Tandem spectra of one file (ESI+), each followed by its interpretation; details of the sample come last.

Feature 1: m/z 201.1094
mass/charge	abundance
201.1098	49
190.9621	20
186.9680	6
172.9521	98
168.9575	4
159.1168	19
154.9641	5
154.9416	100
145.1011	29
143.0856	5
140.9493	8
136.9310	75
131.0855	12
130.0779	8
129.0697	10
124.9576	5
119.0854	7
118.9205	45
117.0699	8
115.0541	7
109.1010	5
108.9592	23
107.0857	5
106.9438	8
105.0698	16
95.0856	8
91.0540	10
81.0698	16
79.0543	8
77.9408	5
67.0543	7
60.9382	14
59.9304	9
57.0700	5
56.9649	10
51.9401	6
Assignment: Reads as inorganic or metal-containing ion. RT 7.5 min. Energy setting: 60.

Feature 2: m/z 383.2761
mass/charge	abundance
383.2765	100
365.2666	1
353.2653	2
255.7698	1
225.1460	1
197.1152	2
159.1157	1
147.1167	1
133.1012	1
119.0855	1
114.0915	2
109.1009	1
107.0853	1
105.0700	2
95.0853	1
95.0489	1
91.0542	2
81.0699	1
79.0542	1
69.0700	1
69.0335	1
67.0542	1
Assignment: Tentative composition C20H40NaO5+. The call may need more than this one scan. RT 7.5 min. Energy setting: 60.
Peaks:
m/z 67.0542 C5H7+
m/z 69.0335 C4H5O+
m/z 69.0700 C5H9+
m/z 79.0542 C6H7+
m/z 81.0699 C6H9+
m/z 91.0542 C7H7+
m/z 95.0489 C6H7O+
m/z 95.0853 C7H11+
m/z 105.0700 C8H9+
m/z 107.0853 C8H11+
m/z 109.1009 C8H13+
m/z 119.0855 C9H11+
m/z 133.1012 C10H13+
m/z 147.1167 C11H15+
m/z 159.1157 C12H15+
m/z 197.1152 C9H18NaO3+
m/z 225.1460 C11H22NaO3+
m/z 353.2653 C19H38NaO4+ (CH2O lost)
m/z 365.2666 C20H38NaO4+ (H2O lost)
m/z 383.2765 precursor

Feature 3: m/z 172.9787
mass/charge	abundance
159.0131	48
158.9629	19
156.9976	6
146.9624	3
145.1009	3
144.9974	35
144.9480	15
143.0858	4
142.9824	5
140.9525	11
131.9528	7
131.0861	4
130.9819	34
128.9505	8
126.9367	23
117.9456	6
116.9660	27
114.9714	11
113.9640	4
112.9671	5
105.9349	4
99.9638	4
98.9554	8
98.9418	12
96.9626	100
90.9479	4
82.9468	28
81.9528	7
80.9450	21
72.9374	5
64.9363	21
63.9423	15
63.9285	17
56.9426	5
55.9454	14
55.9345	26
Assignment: Reads as inorganic or metal-containing ion. The spectrum may be mixed. RT 7.5 min. Energy setting: 60.

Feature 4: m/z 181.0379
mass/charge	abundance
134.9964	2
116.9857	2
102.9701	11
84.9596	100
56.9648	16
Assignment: Reads as inorganic or metal-containing ion. RT 7.5 min. Energy setting: 60.

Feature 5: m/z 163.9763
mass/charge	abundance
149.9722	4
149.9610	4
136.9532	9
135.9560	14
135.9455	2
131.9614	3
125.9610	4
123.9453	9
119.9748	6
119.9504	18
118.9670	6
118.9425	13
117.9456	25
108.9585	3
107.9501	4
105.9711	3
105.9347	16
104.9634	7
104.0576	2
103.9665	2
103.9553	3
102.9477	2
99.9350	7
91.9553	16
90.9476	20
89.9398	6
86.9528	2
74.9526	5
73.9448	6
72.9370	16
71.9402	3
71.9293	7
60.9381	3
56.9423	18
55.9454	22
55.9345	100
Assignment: Reads as inorganic or metal-containing ion. RT 7.5 min. Energy setting: 60.

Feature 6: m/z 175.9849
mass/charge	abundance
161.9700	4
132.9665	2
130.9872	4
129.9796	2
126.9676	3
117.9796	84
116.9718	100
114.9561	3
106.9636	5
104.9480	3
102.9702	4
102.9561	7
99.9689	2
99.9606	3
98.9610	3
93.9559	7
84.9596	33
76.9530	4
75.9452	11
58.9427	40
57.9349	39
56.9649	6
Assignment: Reads as inorganic or metal-containing ion. RT 7.5 min. Energy setting: 60.

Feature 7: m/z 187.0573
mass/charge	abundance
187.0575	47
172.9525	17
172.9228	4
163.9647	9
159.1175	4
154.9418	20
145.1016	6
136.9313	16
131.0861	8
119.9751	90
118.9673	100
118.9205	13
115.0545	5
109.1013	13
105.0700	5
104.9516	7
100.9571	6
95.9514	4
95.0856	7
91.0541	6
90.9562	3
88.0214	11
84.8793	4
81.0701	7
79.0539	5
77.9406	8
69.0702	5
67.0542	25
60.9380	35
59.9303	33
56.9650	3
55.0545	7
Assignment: Reads as inorganic or metal-containing ion. RT 7.5 min. Energy setting: 60.

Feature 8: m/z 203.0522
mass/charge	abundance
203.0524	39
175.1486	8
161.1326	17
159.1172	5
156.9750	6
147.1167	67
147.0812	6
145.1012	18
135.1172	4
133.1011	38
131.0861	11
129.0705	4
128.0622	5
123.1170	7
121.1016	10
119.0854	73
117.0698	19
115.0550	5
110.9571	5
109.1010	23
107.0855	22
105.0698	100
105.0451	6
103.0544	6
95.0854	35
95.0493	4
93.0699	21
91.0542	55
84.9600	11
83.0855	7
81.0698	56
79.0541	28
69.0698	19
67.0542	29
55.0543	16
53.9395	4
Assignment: Reads as inorganic or metal-containing ion. A better scan would help confirm this. The spectrum may be mixed. RT 7.5 min. Energy setting: 60.

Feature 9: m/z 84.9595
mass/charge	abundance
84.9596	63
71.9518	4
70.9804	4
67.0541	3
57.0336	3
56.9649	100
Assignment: Reads as inorganic or metal-containing ion. RT 7.5 min. Energy setting: 60.

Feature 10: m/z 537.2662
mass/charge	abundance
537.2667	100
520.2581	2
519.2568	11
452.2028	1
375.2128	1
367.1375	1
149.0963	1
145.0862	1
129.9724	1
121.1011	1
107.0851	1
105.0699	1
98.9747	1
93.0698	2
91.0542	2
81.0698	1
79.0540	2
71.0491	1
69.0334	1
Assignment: Tentative composition C26H42NaO10+. RT 7.5 min. Energy setting: 60.
Peaks:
m/z 69.0334 C4H5O+
m/z 71.0491 C4H7O+
m/z 79.0540 C6H7+
m/z 81.0698 C6H9+
m/z 91.0542 C7H7+
m/z 93.0698 C7H9+
m/z 105.0699 C8H9+
m/z 107.0851 C8H11+
m/z 121.1011 C9H13+
m/z 145.0862 C7H13O3+
m/z 149.0963 C10H13O+
m/z 367.1375 C18H23O8+
m/z 375.2128 C20H32NaO5+
m/z 519.2568 C26H40NaO9+ (H2O lost)
m/z 537.2667 precursor

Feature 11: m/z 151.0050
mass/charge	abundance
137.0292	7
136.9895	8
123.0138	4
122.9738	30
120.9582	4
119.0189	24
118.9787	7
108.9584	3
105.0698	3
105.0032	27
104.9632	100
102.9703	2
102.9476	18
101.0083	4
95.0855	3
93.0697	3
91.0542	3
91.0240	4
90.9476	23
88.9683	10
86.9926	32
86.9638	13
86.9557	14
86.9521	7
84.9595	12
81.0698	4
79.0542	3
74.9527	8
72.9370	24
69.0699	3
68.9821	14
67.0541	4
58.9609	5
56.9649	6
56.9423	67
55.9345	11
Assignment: Reads as inorganic or metal-containing ion. RT 7.5 min. Energy setting: 60.

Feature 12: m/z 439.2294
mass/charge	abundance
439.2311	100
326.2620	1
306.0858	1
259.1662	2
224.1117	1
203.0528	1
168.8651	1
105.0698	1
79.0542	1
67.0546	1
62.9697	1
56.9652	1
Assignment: Ion C21H36NaO8+, likely [M+Na]+ of C21H36O8; structure open. Likely class: Prenol lipids. A better scan would help confirm this. RT 7.6 min. Energy setting: 60.
Peaks:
m/z 67.0546 C5H7+
m/z 79.0542 C6H7+
m/z 105.0698 C8H9+
m/z 203.0528 C6H12NaO6+
m/z 259.1662 C15H24NaO2+
m/z 439.2311 precursor

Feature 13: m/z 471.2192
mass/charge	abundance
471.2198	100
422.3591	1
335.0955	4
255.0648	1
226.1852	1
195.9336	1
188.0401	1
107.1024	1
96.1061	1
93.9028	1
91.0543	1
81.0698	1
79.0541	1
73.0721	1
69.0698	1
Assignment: Tentative composition C21H36NaO10+. RT 7.6 min. Energy setting: 60.
Peaks:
m/z 69.0698 C5H9+
m/z 79.0541 C6H7+
m/z 81.0698 C6H9+
m/z 91.0543 C7H7+
m/z 255.0648 C15H11O4+
m/z 335.0955 C11H20NaO10+
m/z 471.2198 precursor

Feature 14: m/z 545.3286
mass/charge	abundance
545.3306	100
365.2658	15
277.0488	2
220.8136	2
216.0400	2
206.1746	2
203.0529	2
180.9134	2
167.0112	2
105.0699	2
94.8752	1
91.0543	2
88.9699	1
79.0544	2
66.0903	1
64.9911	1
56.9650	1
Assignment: Mass differences fit C6H12O6 to 365.2658. Low-mass fragments fit 105.0699 C8H9+, 91.0543 C7H7+, 79.0544 C6H7+. Formula: undetermined. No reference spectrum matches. RT 7.6 min. Energy setting: 60.

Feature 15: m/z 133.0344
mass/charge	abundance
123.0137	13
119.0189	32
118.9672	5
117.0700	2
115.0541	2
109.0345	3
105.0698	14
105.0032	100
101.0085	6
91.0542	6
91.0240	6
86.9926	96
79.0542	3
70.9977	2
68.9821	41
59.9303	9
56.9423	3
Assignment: Likely magnesium adduct ion: MgC3H9O4+. RT 7.6 min. Energy setting: 60.

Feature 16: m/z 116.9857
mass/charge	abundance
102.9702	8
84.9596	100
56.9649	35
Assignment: Reads as inorganic or metal-containing ion. RT 7.6 min. Energy setting: 60.

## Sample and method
Organism or sample type: Quercus ilex
MS platform: Thermo Q Exactive Orbitrap
Study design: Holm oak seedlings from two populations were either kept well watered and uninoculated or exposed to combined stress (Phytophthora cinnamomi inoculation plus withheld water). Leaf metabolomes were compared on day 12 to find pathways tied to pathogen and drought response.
Time: day 12
Method: positive mode
Treatment: control (watered, not inoculated)
Material: leaf
Sample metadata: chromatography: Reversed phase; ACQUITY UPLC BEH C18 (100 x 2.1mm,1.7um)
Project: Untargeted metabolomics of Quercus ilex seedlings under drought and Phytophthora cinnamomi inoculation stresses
